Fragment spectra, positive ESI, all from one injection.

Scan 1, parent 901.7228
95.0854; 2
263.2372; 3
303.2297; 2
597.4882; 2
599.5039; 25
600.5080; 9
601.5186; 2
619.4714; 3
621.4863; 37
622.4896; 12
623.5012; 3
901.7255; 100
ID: Ion formula probably C57H98NaO6+. Observed at 26.8 min.
Peaks:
m/z 95.0854 C7H11+
m/z 263.2372 C18H31O+
m/z 303.2297 C18H32NaO2+
m/z 597.4882 C39H65O4+
m/z 599.5039 C39H67O4+
m/z 901.7255 C57H98NaO6+ precursor

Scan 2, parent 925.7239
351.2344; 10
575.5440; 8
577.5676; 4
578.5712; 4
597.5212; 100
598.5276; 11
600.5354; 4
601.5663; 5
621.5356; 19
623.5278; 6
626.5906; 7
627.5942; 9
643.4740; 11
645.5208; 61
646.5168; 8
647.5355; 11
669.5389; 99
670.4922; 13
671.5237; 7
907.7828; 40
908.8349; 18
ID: Ion C59H98NaO6+, likely [M+Na]+ of C59H98O6; structure open. Likely class: Glycerolipids. A better scan would help confirm this. Confidence 0.91. Observed at 26.9 min.
Peaks:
m/z 597.5212 C38H70NaO3+
m/z 627.5942 C39H79O5+
m/z 643.4740 C43H63O4+
m/z 645.5208 C42H70NaO3+
m/z 647.5355 C42H72NaO3+
m/z 670.4922 C43H67NaO4+•

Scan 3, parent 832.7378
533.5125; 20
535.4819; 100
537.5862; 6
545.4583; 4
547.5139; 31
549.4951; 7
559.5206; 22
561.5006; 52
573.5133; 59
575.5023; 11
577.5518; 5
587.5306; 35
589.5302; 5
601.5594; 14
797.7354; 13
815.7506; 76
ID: The ion is C52H98NO6+. Observed at 26.9 min.

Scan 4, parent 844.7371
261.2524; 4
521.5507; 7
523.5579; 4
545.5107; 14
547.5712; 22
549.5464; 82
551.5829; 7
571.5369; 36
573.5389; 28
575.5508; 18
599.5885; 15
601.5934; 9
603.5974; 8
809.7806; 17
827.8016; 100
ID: The ion is C53H98NO6+. A better scan would help confirm this. Observed at 26.9 min.

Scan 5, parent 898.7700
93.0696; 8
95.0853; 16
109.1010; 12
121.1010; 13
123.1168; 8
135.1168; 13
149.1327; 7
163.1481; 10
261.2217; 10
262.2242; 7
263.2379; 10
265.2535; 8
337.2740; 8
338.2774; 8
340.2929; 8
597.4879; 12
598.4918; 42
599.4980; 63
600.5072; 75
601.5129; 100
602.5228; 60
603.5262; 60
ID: Low-mass fragments fit 163.1481 C12H19+, 149.1327 C11H17+, 135.1168 C10H15+, 123.1168 C9H15+, 121.1010 C9H13+, 109.1010 C8H13+, 95.0853 C7H11+, 93.0696 C7H9+. Observed at 26.9 min.

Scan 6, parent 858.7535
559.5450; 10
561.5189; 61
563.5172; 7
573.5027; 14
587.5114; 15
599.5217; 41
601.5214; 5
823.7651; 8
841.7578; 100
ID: The ion is C54H100NO6+. A better scan would help confirm this. Observed at 27.0 min.

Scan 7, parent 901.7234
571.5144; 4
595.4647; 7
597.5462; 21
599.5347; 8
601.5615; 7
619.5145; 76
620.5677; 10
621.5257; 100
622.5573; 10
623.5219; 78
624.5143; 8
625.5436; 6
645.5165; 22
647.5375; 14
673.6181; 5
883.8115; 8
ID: Ion C57H98NaO6+, likely [M+Na]+ of C57H98O6; structure open. Likely class: Glycerolipids. A better scan would help confirm this. Confidence 0.92. Observed at 27.0 min.
Peaks:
m/z 597.5462 C37H73O5+
m/z 599.5347 C38H72NaO3+
m/z 621.5257 C42H69O3+

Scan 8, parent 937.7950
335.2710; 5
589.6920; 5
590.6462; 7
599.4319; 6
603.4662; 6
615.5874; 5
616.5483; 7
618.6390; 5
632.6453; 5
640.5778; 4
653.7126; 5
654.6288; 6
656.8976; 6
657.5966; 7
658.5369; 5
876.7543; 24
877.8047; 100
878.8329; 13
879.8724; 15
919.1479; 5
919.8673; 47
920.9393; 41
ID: Ion formula probably C59H105N2O6+. This ion alone may not settle the call. Observed at 27.0 min.

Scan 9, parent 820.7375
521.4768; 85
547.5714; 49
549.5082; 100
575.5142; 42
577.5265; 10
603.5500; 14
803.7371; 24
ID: The ion is C51H98NO6+. A better scan would help confirm this. Observed at 27.1 min.

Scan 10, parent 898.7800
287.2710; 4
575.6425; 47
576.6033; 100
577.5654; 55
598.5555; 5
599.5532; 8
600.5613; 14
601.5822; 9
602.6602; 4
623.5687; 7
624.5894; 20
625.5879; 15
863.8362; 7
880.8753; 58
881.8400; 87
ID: The ion is C57H104NO6+. A better scan would help confirm this. Observed at 27.1 min.

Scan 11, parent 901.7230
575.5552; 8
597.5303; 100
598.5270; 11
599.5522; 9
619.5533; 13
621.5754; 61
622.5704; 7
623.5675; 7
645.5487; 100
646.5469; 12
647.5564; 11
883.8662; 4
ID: The ion is C57H98NaO6+. A better scan would help confirm this. Observed at 27.1 min.

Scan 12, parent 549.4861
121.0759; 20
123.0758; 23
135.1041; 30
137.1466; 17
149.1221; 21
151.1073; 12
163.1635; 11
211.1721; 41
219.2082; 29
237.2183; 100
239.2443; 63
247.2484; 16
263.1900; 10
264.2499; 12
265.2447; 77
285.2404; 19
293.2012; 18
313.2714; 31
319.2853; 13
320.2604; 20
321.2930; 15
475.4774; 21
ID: The ion is C35H65O4+. A better scan would help confirm this. Observed at 27.1 min.

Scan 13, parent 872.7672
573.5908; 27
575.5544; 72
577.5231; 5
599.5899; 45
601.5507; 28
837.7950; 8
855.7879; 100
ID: The ion is C55H102NO6+. A better scan would help confirm this. Some main peaks are unassigned, so the spectrum may be mixed. Observed at 27.2 min.

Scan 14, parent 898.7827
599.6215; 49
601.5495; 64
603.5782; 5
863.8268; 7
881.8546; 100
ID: Ion formula probably C57H104NO6+. A better scan would help confirm this. Observed at 27.2 min.

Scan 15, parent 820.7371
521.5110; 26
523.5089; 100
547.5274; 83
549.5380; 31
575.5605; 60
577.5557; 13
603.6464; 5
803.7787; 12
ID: The ion is C51H98NO6+. A better scan would help confirm this. Observed at 27.2 min.

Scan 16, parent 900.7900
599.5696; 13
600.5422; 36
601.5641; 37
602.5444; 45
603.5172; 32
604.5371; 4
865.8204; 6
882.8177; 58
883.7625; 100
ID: The ion is C57H104NO6+. What was isolated is the M+2 isotope of that ion. Observed at 27.2 min.

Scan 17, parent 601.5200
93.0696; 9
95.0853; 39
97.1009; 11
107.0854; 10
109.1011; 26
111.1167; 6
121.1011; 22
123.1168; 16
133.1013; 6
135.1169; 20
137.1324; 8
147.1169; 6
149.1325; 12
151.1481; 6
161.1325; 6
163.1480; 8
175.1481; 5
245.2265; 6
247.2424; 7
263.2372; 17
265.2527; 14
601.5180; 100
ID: Ion C39H69O4+, likely [M+H-H2O]+ of C39H70O5; structure open. Confidence 0.85. Observed at 27.3 min.
Peaks:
m/z 93.0696 C7H9+
m/z 95.0853 C7H11+
m/z 97.1009 C7H13+
m/z 107.0854 C8H11+
m/z 109.1011 C8H13+
m/z 111.1167 C8H15+
m/z 121.1011 C9H13+
m/z 123.1168 C9H15+
m/z 133.1013 C10H13+
m/z 135.1169 C10H15+
m/z 137.1324 C10H17+
m/z 147.1169 C11H15+
m/z 149.1325 C11H17+
m/z 151.1481 C11H19+
m/z 161.1325 C12H17+
m/z 163.1480 C12H19+
m/z 175.1481 C13H19+
m/z 245.2265 C18H29+
m/z 247.2424 C18H31+
m/z 263.2372 C18H31O+
m/z 265.2527 C18H33O+
m/z 601.5180 C39H69O4+ precursor

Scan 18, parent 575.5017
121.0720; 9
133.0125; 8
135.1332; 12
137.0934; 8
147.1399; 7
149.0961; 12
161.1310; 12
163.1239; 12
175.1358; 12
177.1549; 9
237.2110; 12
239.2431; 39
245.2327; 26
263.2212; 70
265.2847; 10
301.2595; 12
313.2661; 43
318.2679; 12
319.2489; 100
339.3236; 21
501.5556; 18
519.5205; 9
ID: The ion is C37H67O4+. A better scan would help confirm this. Observed at 27.3 min.

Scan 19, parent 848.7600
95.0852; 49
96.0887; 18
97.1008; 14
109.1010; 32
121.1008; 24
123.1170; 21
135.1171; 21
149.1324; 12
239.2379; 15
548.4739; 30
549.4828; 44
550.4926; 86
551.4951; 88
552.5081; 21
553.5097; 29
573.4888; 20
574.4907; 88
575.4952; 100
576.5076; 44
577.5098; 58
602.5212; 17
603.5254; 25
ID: The ion is C53H100NO6+. What was isolated is the M+2 isotope of that ion. Observed at 27.3 min.

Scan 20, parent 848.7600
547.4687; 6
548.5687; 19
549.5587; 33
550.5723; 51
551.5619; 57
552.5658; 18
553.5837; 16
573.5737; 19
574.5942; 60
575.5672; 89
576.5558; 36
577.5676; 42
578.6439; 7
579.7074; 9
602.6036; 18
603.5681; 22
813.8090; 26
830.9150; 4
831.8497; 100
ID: Ion formula probably C53H100NO6+. What was isolated is the M+2 isotope of that ion. Observed at 27.3 min.

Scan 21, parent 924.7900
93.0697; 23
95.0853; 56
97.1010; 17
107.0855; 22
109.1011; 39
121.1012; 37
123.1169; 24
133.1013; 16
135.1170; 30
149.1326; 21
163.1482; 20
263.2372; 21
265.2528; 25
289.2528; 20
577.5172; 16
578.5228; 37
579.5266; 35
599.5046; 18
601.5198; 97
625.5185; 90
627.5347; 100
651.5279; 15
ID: Ion formula probably C59H104NO6+. Observed at 27.3 min.

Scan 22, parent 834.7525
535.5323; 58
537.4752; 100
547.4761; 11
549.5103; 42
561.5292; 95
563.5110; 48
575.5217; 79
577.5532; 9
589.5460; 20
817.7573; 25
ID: The ion is C52H100NO6+. Observed at 27.4 min.

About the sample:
Instrument: LTQ Velos ETD
Preparation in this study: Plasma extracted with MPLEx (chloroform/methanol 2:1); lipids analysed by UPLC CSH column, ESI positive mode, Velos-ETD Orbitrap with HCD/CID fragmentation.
Run type: pooled QC
Method: LC-MS/MS lipidomics, positive mode
Title: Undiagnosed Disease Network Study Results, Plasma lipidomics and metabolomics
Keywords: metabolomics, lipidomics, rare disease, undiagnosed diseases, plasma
